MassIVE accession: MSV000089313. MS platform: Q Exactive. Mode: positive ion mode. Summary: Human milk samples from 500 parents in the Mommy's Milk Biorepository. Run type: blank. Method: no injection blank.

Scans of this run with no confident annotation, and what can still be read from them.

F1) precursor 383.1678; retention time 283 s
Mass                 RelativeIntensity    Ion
57.0704              12                   C4H9+
69.0702              16                   C5H9+
74.0604              42
80.9481              23
89.0598              26                   C4H9O2+
109.1013             15                   C8H13+
121.0624             100                  C6H10NaO+
123.0417             83                   C5H8NaO2+
123.0805             18                   C8H11O+
135.0781             23                   C7H12NaO+
137.0573             62                   C6H10NaO2+
151.0733             12                   C7H12NaO2+
164.0811             20
179.0683             14                   C8H12NaO3+
What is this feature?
Tentative composition C17H28NaO8+. This spectrum alone may not be enough to confirm it. (p = 0.56)

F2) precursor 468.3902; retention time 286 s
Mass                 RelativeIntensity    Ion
57.0705              6                    C4H9+
83.0858              9                    C6H11+
89.0599              100
113.8639             6
133.0862             75
144.8152             7
177.1122             14
239.1496             42                   C10H23O6+
249.2521             8
305.1663             8
327.2015             8
417.1097             8
Annotation?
[M+NH4]+ of C24H50O7; a weak lead is Hexaethylene glycol monododecyl ether, CCCCCCCCCCCCOCCOCCOCCOCCOCCOCCO or something close to it. (p = 0.52).
Chance of each structure for C24H50O7 [M+NH4]+: OCCCCCCCCCCCCCCOCCOCCOCCOCCOCCO (in silico), p=8%; CCCCCCCCCCCCC(O)COCCOCCOCCOCCOCCO, p=6%; Hexaethylene glycol monododecyl ether, CCCCCCCCCCCCOCCOCCOCCOCCOCCOCCO, p=4%; something else, p=82%

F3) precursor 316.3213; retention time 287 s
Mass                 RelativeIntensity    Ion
57.0704              12                   C4H9+
69.0703              24                   C5H9+
81.0701              11                   C6H9+
83.0856              14                   C6H11+
88.0758              16                   C4H10NO+
95.0856              31                   C7H11+
101.0598             12                   C5H9O2+
107.0857             11                   C8H11+
109.1013             37                   C8H13+
113.0597             21
123.1168             16                   C9H15+
150.0631             9
165.1637             9                    C12H21+
316.3214             100                  precursor
What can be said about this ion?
Tentative composition C19H42NO2+. (p = 0.69).
Chance of each structure for C19H38O2 [M+NH4]+: FA 19:0, CCCCCCCCCCCCCCCCCCC(=O)O, p=30%; something else, p=70%

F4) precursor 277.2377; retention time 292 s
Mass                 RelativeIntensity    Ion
57.0704              32                   C4H9+
71.0859              29                   C5H11+
80.9481              47
85.0649              6                    C5H9O+
85.1013              10                   C6H13+
89.0598              52
104.9303             6
112.8940             5
115.0755             13                   C6H11O2+
133.0861             9
149.0235             100
151.0966             16                   C6H15O4+
230.1509             5
250.7424             5
Best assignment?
The ion is C15H33O4+. (p = 1.00)

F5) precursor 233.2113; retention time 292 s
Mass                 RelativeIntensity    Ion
57.0704              13                   C4H9+
71.0859              22                   C5H11+
73.0287              100                  C3H5O2+
85.1013              14                   C6H13+
89.0599              26
93.0700              6                    C7H9+
107.0703             20                   C4H11O3+
111.0443             12
155.0703             12
155.1072             7
173.0808             14
173.1169             5
188.0919             52
217.1073             40
Identity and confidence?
Tentative composition C13H29O3+. (p = 0.69).
Chance of each structure for C13H28O3 [M+H]+: 2-(2-nonoxyethoxy)ethanol, CCCCCCCCCOCCOCCO, p=34%; 2-[2-(7-methyloctoxy)ethoxy]ethanol, CC(C)CCCCCCOCCOCCO, p=6%; something else, p=60%

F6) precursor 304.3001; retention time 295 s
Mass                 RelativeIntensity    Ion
58.0657              16                   C3H8N+
69.0702              6                    C5H9+
81.0701              2                    C6H9+
89.0598              3
90.9767              13
91.0543              39                   C7H7+
92.0577              3
107.0705             3
111.1168             5                    C8H15+
113.0597             3
199.1696             5
212.2374             20                   C14H30N+ loss of C7H8
213.2409             2
304.3000             100                  precursor
Annotation?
Likely Benzododecinium, CCCCCCCCCCCC[N+](C)(C)Cc1ccccc1 or a close isomer (C21H38N, [M]+). (p = 0.87).
Chance of each structure for C21H38N [M]+: Benzododecinium, CCCCCCCCCCCC[N+](C)(C)Cc1ccccc1, p=87%; something else, p=13%

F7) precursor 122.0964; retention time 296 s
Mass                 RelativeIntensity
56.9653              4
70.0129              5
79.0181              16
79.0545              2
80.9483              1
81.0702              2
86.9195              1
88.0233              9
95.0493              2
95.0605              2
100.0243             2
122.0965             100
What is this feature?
Tentative composition C8H12N+. This ion alone may not settle the call.

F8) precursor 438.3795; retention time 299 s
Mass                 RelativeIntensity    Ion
57.0704              11                   C4H9+
71.0858              8                    C5H11+
85.1013              7                    C6H13+
89.0598              100
90.0633              5
133.0861             62
148.1075             5
177.1121             9
195.1227             7                    C8H19O5+
212.1305             7
239.1488             56                   C10H23O6+
271.0933             6
311.3894             6
372.1282             6
Annotation?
C23H52NO6+; most likely C23H48O6 as [M+NH4]+. No structure assigned. (p = 0.87).
Chance of each structure for C23H48O6 [M+NH4]+: 2-[2-[2-[2-(2-tridecoxyethoxy)ethoxy]ethoxy]ethoxy]ethanol, CCCCCCCCCCCCCOCCOCCOCCOCCOCCO, p=13%; CCCCCCCCCCCC(C)OCCOCCOCCOCCOCCO (in silico), p=8%; CCCCCCCC(CCCCC)OCCOCCOCCOCCOCCO, p=3%; something else, p=76%

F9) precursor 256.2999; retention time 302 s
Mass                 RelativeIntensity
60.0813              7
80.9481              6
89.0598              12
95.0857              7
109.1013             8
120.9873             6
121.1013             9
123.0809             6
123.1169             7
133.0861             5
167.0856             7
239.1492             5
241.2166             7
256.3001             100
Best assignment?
Tentative composition C17H38N+.

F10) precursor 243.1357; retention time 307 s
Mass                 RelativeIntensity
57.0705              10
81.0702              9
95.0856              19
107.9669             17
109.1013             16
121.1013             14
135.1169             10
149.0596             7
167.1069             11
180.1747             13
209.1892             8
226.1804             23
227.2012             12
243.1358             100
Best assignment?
The ion is C14H20NaO2+. This ion alone may not settle the call.

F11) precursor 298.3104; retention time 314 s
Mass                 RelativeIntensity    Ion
57.0704              14                   C4H9+
60.0448              8                    C2H6NO+
69.0702              13                   C5H9+
74.0603              12                   C3H8NO+
81.0700              11                   C6H9+
83.0856              15                   C6H11+
95.0856              18                   C7H11+
97.1013              18                   C7H13+
103.0389             10
107.0856             10                   C8H11+
109.1013             15                   C8H13+
121.1010             13                   C9H13+
282.2794             24                   C18H36NO+ loss of CH4
298.3108             100                  precursor
Which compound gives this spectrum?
Tentative composition C19H40NO+. (p = 0.63)

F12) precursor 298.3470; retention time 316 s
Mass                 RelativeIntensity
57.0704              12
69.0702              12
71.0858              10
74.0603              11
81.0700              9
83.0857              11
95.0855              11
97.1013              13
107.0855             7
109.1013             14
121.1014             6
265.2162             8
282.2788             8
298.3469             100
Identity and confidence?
Tentative composition C20H44N+.

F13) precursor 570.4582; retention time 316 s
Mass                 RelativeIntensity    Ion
61.9762              6
69.8859              6
71.0859              6                    C5H11+
87.0442              14                   C4H7O2+
89.0598              100                  C4H9O2+
95.0855              8                    C7H11+
123.0807             9                    C8H11O+
133.0860             42                   C6H13O3+
156.9341             6
177.1122             10                   C8H17O4+
295.1493             7
350.8355             7
436.8574             8
535.3241             8
What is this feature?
Tentative composition C29H64NO9+. (p = 0.66).
Chance of each structure for C29H60O9 [M+NH4]+: CCCCCCCCCCCCCOCCOCCOCCOCCOCCOCCOCCOCCO, p=12%; CCCCCCCCCCCCOCC(C)OCCOCCOCCOCCOCCOCCOCCO, p=4%; something else, p=84%

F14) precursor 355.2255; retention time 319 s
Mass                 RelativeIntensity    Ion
55.0548              45                   C4H7+
57.0704              100                  C4H9+
69.0702              31                   C5H9+
74.0604              51
83.0858              74                   C6H11+
89.0598              30
90.9767              67
95.0857              46                   C7H11+
101.0962             34                   C6H13O+
109.1012             59                   C8H13+
121.1013             33                   C9H13+
123.1170             30                   C9H15+
199.0730             87                   C11H12NaO2+
327.1785             37
Best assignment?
Tentative composition C21H32NaO3+. This ion alone may not settle the call. (p = 0.56)

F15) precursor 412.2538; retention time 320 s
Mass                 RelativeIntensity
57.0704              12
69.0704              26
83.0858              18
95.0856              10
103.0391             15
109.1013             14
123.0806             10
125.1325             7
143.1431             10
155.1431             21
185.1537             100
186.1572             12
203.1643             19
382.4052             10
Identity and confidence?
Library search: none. Ranked ion formulas (unconfirmed): C18H38NO9+ (84% of fragment height). By mass alone: 155.1431 C10H19O+, 143.1431 C9H19O+, 125.1325 C9H17+, 123.0806 C8H11O+, 109.1013 C8H13+, 103.0391 C4H7O3+, 95.0856 C7H11+, 83.0858 C6H11+, 69.0704 C5H9+, 57.0704 C4H9+.

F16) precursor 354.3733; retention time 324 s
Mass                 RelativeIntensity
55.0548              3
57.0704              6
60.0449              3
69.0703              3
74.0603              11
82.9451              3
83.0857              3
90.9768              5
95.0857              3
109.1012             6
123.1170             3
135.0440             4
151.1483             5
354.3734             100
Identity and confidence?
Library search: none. Ranked ion formulas (unconfirmed): C23H48NO+ (76% of fragment height). If right, neutral C23H47NO, [M+H]+. Assuming C23H48NO+: peaks explained: 151.1483 C11H19+, 123.1170 C9H15+, 109.1012 C8H13+, 95.0857 C7H11+, 83.0857 C6H11+, 74.0603 C3H8NO+, 69.0703 C5H9+, 60.0449 C2H6NO+, 57.0704 C4H9+, 55.0548 C4H7+.

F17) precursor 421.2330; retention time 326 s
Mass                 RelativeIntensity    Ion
57.0704              11                   C4H9+
71.0860              13                   C5H11+
80.9481              18
83.0858              10                   C6H11+
90.9768              25
109.1013             11                   C8H13+
123.1170             10                   C9H15+
127.1117             21                   C8H15O+
146.9820             66                   C2H5NaO4P+
149.0235             75
167.0339             12
221.0552             21                   C6H15NaO5P+
321.1440             31                   C12H27NaO6P+
421.2329             100                  precursor
Identity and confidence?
Tentative composition C18H39NaO7P+. Likely class: Organic phosphoric acids and derivatives. (p = 0.90)

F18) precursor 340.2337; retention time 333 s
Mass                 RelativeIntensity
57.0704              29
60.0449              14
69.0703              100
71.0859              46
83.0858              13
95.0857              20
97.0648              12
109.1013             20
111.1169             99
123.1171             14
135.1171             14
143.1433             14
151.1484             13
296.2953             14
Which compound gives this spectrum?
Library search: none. Ranked ion formulas (unconfirmed): C15H34NO7+ (96% of fragment height). By mass alone: 143.1433 C9H19O+, 135.1171 C10H15+, 123.1171 C9H15+, 111.1169 C8H15+, 109.1013 C8H13+, 97.0648 C6H9O+, 95.0857 C7H11+, 83.0858 C6H11+, 71.0859 C5H11+, 69.0703 C5H9+, 60.0449 C2H6NO+, 57.0704 C4H9+.

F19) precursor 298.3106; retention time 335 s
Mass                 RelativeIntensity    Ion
57.0704              7                    C4H9+
69.0703              5                    C5H9+
71.0859              6                    C5H11+
74.0604              16                   C3H8NO+
81.0701              6                    C6H9+
83.0857              4                    C6H11+
89.0598              5
95.0857              7                    C7H11+
103.0391             4
107.0856             3                    C8H11+
109.1014             3                    C8H13+
133.0860             4
184.8892             4
298.3109             100                  precursor
Which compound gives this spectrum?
Tentative composition C19H40NO+. This scan alone may not settle the call. (p = 0.88)

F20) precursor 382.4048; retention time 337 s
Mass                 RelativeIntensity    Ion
57.0704              3                    C4H9+
69.0702              1                    C5H9+
71.0859              2                    C5H11+
74.0604              11                   C3H8NO+
81.0701              1                    C6H9+
83.0857              1                    C6H11+
95.0857              1                    C7H11+
109.1013             2                    C8H13+
123.1169             1                    C9H15+
129.0481             1
135.1169             1                    C10H15+
145.0428             2
340.3941             2                    C23H50N+ loss of C2H2O
382.4048             100                  precursor
Annotation?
[M+H]+ of C25H51NO; a weak lead is N-docosyl-N-methylacetamide, CCCCCCCCCCCCCCCCCCCCCCN(C)C(C)=O or something close to it. (p = 0.50).
Chance of each structure for C25H51NO [M+H]+: N-docosyl-N-methylacetamide, CCCCCCCCCCCCCCCCCCCCCCN(C)C(C)=O, p=37%; something else, p=63%

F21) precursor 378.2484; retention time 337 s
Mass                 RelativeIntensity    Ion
57.0704              10                   C4H9+
89.0598              11                   C4H9O2+
97.0648              4                    C6H9O+
97.1011              4                    C7H13+
111.0076             5                    C5H3O3+
129.0184             100                  C5H5O4+
130.0217             7
133.0860             10                   C6H13O3+
149.0235             9                    C8H5O3+
157.0135             6                    C6H5O5+
185.0811             70                   C9H13O4+
186.0843             6
195.1229             17                   C8H19O5+
259.1544             17                   C13H23O5+
Identity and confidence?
[M+NH4]+ of C18H32O7; best candidate, uncertain: Tributyl citrate, CCCCOC(=O)CC(O)(CC(=O)OCCCC)C(=O)OCCCC. (p = 0.67).
Chance of each structure for C18H32O7 [M+NH4]+: Tributyl citrate, CCCCOC(=O)CC(O)(CC(=O)OCCCC)C(=O)OCCCC, p=67%; tris(2-methylpropyl) 2-hydroxypropane-1,2,3-tricarboxylate, CC(C)COC(=O)CC(O)(CC(=O)OCC(C)C)C(=O)OCC(C)C, p=5%; dibutyl 2-(1-butylperoxyethenyl)-2-hydroxybutanedioate, C=C(OOCCCC)C(O)(CC(=O)OCCCC)C(=O)OCCCC, p=3%; something else, p=25%

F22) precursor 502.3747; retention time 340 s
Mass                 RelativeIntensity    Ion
57.0704              15                   C4H9+
69.0703              12                   C5H9+
71.0859              33                   C5H11+
85.1014              25                   C6H13+
89.0599              100
93.0700              11                   C7H9+
95.0856              11                   C7H11+
109.1014             12                   C8H13+
121.0650             47                   C8H9O+
133.0861             40
165.0913             24                   C10H13O2+
247.2062             14                   C17H27O+
291.2324             12
359.2072             31                   C18H31O7+
Best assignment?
[M+NH4]+ of C27H48O7; a weak lead is CCCCCCCCCc1ccc(OCCOCCOCCOCCOCCOCCO)cc1 or something close to it. (p = 0.51).
Chance of each structure for C27H48O7 [M+NH4]+: CCCCCCCCCc1ccc(OCCOCCOCCOCCOCCOCCO)cc1, p=19%; CCCCCCC(C)(C)c1ccc(OCCOCCOCCOCCOCCOCCO)cc1, p=6%; CCCCCCCCCc1ccccc1OCCOCCOCCOCCOCCOCCO, p=3%; something else, p=72%

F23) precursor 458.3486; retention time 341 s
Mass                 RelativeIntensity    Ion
57.0704              28                   C4H9+
69.0703              15                   C5H9+
71.0859              43                   C5H11+
85.1013              28                   C6H13+
89.0598              100
93.0700              12                   C7H9+
95.0856              13                   C7H11+
109.1013             19                   C8H13+
121.0649             80                   C8H9O+
123.0806             14                   C8H11O+
133.0861             54
165.0913             39                   C10H13O2+
247.2059             14                   C17H27O+
315.1806             41                   C16H27O6+
What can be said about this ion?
[M+NH4]+ of C25H44O6; a weak lead is CCCCCCCCCc1ccc(OCCOCCOCCOCCOCCO)cc1 or something close to it. Likely class: Benzene and substituted derivatives. (p = 0.50).
Chance of each structure for C25H44O6 [M+NH4]+: CCCCCCC(C)(C)c1ccc(OCCOCCOCCOCCOCCO)cc1, p=28%; CCCCCCCCCc1ccc(OCCOCCOCCOCCOCCO)cc1, p=14%; something else, p=58%

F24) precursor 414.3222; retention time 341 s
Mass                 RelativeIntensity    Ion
57.0704              16                   C4H9+
69.0703              11                   C5H9+
71.0859              33                   C5H11+
85.1014              16                   C6H13+
89.0598              48
95.0856              17                   C7H11+
109.1013             27                   C8H13+
119.0855             10                   C9H11+
121.0649             61                   C8H9O+
123.1170             17                   C9H15+
133.0860             26
165.0912             30                   C10H13O2+
271.1542             100                  C14H23O5+
272.1575             22
What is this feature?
[M+NH4]+ of C23H40O5; a weak lead is nonoxynol 4, CCCCCCCCCc1ccc(OCCOCCOCCOCCO)cc1 or something close to it. (p = 0.50).
Chance of each structure for C23H40O5 [M+NH4]+: CCCCCCC(C)(C)c1ccc(OCCOCCOCCOCCO)cc1, p=30%; nonoxynol 4, CCCCCCCCCc1ccc(OCCOCCOCCOCCO)cc1, p=19%; something else, p=51%

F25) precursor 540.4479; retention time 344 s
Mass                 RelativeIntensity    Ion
57.0704              7                    C4H9+
71.0857              5                    C5H11+
87.0441              8                    C4H7O2+
89.0598              100
95.0856              8                    C7H11+
109.1013             7                    C8H13+
111.1169             4                    C8H15+
123.0804             5                    C8H11O+
123.1167             6                    C9H15+
133.0860             59
149.1329             6                    C11H17+
177.1125             17
327.2017             21                   C14H31O8+
380.2923             5
Best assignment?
[M+NH4]+ of C28H58O8; a weak lead is CCCCCCCCCCCCCCOCCOCCOCCOCCOCCOCCOCCO or something close to it. (p = 0.58).
Chance of each structure for C28H58O8 [M+NH4]+: CCCCCCCCCCCCCCOCCOCCOCCOCCOCCOCCOCCO, p=58%; something else, p=42%

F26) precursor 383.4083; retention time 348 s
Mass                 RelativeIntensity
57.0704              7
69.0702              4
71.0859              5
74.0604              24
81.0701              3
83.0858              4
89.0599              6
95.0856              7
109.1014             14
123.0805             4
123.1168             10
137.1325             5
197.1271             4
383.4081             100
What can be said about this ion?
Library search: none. No formula scored well. By mass alone: 137.1325 C10H17+, 123.1168 C9H15+, 123.0805 C8H11O+, 109.1014 C8H13+, 95.0856 C7H11+, 89.0599 C4H9O2+, 83.0858 C6H11+, 81.0701 C6H9+, 74.0604 C3H8NO+, 71.0859 C5H11+, 69.0702 C5H9+, 57.0704 C4H9+.

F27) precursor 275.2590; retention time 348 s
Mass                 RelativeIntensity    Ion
57.0704              14                   C4H9+
59.0496              5                    C3H7O+
71.0860              9                    C5H11+
80.9481              20
85.1015              5                    C6H13+
89.0598              100
95.0855              6                    C7H11+
99.0804              6                    C6H11O+
107.0704             85                   C4H11O3+
108.0735             5
111.0802             5                    C7H11O+
159.1404             5
183.1024             6
242.9065             6
Identity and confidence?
[M+H]+ of C16H34O3; a weak lead is 2-(2-dodecoxyethoxy)ethanol, CCCCCCCCCCCCOCCOCCO or something close to it. Likely class: Organooxygen compounds. (p = 0.66).
Chance of each structure for C16H34O3 [M+H]+: 2-(2-dodecoxyethoxy)ethanol, CCCCCCCCCCCCOCCOCCO, p=66%; something else, p=34%

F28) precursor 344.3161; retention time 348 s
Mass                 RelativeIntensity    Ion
57.0704              5                    C4H9+
70.0654              6                    C4H8N+
81.0701              4
88.0758              47                   C4H10NO+
89.0599              4
95.0856              4
101.0599             4                    C5H9O2+
106.0864             100                  C4H12NO2+
107.0898             4
109.1012             5                    C8H13+
116.0707             6                    C5H10NO2+
123.0806             4                    C8H11O+
283.2635             12                   C18H35O2+ loss of C2H7NO
344.3162             13                   precursor
What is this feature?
Likely N,N-bis(2-hydroxyethyl)hexadecanamide, CCCCCCCCCCCCCCCC(=O)N(CCO)CCO or a close isomer (C20H41NO3, [M+H]+). (p = 0.75).
Chance of each structure for C20H41NO3 [M+H]+: N,N-bis(2-hydroxyethyl)hexadecanamide, CCCCCCCCCCCCCCCC(=O)N(CCO)CCO, p=75%; something else, p=25%

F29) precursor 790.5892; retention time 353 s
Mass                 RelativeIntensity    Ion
57.0340              3
59.0496              8                    C3H7O+
87.0443              22                   C4H7O2+
89.0598              100                  C4H9O2+
90.0632              2
97.0648              3
117.0911             4
123.0806             4
127.0755             3
131.0703             5                    C6H11O3+
133.0861             52                   C6H13O3+
134.0895             3
177.1124             7                    C8H17O4+
773.8318             2
Annotation?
Tentative composition C39H84NO14+. (p = 0.58).
Chance of each structure for C39H80O14 [M+NH4]+: CCCCCCCCCCCCCOCCOCCOCCOCCOCCOCCOCCOCCOCCOCCOCCOCCOCCO, p=47%; something else, p=53%
